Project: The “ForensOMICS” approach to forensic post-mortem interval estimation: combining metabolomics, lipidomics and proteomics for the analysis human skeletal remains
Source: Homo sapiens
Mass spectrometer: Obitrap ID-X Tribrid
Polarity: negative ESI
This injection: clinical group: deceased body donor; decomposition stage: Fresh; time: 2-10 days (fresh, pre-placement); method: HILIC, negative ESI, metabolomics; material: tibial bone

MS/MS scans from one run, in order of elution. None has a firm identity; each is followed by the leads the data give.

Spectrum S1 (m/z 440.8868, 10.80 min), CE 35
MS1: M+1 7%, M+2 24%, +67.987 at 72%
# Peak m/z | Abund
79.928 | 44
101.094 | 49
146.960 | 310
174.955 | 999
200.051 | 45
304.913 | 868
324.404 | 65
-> Likely inorganic or metal-containing ion. This scan alone may not settle the call. Estimated probability 0.78.

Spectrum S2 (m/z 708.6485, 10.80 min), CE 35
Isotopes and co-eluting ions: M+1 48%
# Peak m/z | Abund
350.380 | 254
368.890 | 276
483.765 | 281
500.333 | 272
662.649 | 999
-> Likely the lipid Cer 43:1;O2 (C43H85NO3, [M+HCOO]-). Estimated probability 0.71.
Peak formulas, by exact mass: 350.380: C24H48N-; 662.649: C43H84NO3- (loss of CH2O2)

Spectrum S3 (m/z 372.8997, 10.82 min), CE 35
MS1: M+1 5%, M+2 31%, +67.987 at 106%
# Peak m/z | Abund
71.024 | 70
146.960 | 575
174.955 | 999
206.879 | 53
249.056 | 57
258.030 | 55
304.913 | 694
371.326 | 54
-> Likely inorganic or metal-containing ion. Estimated probability 0.80.

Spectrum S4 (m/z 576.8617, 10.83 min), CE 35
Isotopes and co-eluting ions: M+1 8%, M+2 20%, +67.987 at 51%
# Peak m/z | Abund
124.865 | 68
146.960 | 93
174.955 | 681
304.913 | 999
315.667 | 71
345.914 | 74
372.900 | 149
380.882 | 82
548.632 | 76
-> Likely inorganic or metal-containing ion. Estimated probability 0.80.

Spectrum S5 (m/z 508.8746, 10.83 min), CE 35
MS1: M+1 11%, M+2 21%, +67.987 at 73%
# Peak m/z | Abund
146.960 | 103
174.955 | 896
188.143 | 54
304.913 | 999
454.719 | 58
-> Likely inorganic or metal-containing ion. Estimated probability 0.80.

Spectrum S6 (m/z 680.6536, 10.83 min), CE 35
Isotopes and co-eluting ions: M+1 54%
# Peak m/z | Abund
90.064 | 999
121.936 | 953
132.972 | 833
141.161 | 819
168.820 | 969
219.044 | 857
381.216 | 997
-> Tentative composition C43H86NO4-. This ion alone may not settle the call. Much of the strong signal is not assigned to this ion.

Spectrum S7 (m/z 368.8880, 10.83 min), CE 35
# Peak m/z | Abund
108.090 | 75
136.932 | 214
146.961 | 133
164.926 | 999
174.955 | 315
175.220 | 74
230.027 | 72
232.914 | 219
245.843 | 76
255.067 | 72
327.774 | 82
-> Likely inorganic or metal-containing ion. Estimated probability 0.80. The spectrum may be mixed.

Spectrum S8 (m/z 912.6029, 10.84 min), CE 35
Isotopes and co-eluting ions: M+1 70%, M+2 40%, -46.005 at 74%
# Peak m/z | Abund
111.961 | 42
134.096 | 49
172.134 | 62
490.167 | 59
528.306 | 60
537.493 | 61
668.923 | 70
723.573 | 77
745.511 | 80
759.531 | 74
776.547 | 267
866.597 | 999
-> Tentative composition C49H87NO12P-. This ion alone may not settle the call.

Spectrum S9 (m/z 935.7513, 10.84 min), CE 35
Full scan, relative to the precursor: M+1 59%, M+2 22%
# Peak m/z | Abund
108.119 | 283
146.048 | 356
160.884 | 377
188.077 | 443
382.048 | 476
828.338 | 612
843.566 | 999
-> Tentative composition C56H103O10-. This ion alone may not settle the call. Much of the strong signal is not assigned to this ion.

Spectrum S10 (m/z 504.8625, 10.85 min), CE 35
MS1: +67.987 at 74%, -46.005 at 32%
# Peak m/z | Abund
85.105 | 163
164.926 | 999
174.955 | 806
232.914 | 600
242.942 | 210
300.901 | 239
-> Likely inorganic or metal-containing ion. Estimated probability 0.80.

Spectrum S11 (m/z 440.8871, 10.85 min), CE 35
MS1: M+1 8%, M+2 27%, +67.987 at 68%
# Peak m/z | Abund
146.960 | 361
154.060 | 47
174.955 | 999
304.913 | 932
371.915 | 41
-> Likely inorganic or metal-containing ion. This scan alone may not settle the call. Estimated probability 0.78.

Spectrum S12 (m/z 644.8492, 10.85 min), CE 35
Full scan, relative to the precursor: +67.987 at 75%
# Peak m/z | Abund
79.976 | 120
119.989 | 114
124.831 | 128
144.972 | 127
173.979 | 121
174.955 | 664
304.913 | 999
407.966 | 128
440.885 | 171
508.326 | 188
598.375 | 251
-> Likely inorganic or metal-containing ion. Estimated probability 0.80.

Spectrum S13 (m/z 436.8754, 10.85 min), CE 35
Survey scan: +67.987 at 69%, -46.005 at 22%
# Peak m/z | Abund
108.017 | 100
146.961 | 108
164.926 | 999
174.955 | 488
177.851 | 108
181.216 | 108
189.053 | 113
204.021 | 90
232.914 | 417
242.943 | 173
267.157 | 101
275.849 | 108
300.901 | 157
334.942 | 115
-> Likely inorganic or metal-containing ion. Estimated probability 0.80.

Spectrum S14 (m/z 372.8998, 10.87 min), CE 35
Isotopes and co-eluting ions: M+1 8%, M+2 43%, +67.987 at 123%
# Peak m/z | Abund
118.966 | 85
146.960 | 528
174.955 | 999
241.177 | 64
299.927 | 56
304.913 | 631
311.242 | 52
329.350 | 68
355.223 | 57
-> Likely inorganic or metal-containing ion. Estimated probability 0.80.

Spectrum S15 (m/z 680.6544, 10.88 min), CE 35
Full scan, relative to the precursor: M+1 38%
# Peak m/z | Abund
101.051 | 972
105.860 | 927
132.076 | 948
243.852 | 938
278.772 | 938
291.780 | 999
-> Likely inorganic or metal-containing ion. Estimated probability 0.65.

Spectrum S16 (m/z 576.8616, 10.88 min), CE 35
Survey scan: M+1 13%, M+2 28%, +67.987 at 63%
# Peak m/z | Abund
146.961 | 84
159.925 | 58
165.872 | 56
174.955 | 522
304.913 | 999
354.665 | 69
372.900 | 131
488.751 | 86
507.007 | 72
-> Likely inorganic or metal-containing ion. Estimated probability 0.80.

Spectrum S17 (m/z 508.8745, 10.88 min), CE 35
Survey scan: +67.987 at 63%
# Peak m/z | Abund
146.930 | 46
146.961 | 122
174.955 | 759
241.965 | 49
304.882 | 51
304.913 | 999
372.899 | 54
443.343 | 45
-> Likely inorganic or metal-containing ion. Estimated probability 0.80.

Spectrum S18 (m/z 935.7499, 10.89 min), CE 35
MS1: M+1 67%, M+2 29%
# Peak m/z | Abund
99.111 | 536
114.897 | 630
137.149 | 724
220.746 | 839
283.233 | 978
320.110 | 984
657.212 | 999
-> Tentative composition C56H103O10-. This ion alone may not settle the call. Much of the strong signal is not assigned to this ion.

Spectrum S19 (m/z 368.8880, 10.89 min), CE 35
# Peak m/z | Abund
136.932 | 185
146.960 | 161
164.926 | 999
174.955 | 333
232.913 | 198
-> Likely inorganic or metal-containing ion. Estimated probability 0.80. The spectrum may be mixed.

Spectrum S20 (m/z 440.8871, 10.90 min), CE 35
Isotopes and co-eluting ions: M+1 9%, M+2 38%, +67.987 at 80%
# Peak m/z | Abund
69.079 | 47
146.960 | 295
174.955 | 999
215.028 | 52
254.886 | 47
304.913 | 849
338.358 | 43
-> Likely inorganic or metal-containing ion. This scan alone may not settle the call. Estimated probability 0.78.

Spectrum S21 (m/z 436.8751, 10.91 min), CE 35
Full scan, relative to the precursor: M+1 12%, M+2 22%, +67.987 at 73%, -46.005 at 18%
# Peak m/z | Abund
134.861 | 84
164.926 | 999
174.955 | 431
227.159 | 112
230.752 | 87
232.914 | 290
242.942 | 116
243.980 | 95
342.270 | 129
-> Likely inorganic or metal-containing ion. Estimated probability 0.80.

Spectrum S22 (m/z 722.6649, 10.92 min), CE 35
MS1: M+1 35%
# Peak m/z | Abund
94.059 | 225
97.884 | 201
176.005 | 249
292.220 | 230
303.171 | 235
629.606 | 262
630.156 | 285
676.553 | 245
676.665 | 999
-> Likely the lipid Cer 44:1;O2 (C44H87NO3, [M+HCOO]-). Estimated probability 0.73.
Peak formulas, by exact mass: 629.606: C39H81O5- (loss of C6H7N); 676.665: C44H86NO3- (loss of CH2O2)

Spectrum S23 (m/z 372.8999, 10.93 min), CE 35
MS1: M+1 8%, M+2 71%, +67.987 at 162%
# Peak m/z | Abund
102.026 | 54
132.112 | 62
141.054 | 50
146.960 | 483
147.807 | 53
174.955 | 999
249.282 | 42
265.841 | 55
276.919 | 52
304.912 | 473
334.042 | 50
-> Likely inorganic or metal-containing ion. Estimated probability 0.80.

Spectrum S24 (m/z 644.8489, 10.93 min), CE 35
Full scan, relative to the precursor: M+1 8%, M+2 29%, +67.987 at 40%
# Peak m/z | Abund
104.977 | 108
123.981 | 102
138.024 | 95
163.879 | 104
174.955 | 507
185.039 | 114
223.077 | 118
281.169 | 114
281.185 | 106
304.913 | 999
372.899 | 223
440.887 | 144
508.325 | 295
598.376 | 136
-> Likely inorganic or metal-containing ion. Estimated probability 0.80.

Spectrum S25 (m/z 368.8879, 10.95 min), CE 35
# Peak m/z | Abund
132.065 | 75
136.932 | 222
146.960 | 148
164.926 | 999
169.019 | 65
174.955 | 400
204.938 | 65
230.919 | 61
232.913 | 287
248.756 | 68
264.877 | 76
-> Likely inorganic or metal-containing ion. Estimated probability 0.80. The spectrum may be mixed.

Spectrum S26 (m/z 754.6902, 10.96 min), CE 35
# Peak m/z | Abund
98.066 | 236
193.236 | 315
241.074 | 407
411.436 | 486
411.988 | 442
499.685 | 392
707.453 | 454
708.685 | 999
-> Tentative composition C46H92NO6-. Much of the strong signal is not assigned to this ion. The spectrum may be mixed.

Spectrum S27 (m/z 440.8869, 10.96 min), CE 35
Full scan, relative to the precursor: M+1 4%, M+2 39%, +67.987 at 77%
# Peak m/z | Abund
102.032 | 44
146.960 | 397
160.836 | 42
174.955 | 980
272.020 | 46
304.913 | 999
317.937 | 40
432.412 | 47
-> Likely inorganic or metal-containing ion. This scan alone may not settle the call. Estimated probability 0.78.

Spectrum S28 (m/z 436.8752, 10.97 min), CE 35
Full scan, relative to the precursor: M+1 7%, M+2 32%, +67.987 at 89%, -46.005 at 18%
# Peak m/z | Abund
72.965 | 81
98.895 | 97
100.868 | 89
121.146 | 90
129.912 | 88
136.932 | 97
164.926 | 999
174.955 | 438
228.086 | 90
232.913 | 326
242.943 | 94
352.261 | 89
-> Likely inorganic or metal-containing ion. Estimated probability 0.80.

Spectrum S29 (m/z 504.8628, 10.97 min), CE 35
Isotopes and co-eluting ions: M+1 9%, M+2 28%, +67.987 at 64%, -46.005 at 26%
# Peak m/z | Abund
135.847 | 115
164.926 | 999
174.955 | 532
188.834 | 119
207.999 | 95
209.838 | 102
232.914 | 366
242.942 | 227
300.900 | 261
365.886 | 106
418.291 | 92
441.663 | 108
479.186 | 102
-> Likely inorganic or metal-containing ion. Estimated probability 0.80.
